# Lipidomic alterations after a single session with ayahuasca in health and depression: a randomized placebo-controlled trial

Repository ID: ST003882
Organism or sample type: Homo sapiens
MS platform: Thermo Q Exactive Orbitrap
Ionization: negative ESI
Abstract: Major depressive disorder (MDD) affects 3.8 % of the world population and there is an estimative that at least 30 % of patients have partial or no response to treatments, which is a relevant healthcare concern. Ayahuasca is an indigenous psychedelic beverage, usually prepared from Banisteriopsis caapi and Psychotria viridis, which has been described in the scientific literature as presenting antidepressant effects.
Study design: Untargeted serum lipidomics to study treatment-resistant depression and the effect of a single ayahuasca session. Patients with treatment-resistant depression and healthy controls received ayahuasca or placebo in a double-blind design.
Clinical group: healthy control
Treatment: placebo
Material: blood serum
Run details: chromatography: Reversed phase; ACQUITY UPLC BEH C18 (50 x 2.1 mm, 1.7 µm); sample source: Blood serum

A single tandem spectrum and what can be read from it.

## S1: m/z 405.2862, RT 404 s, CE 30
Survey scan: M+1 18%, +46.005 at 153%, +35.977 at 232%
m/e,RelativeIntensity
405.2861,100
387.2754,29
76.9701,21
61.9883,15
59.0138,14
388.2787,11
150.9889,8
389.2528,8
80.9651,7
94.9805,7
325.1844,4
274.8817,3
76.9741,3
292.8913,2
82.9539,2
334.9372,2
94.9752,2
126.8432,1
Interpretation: Precursor loses H2O to 387.2754. Low-mass fragments fit 59.0138 C2H3O2-.
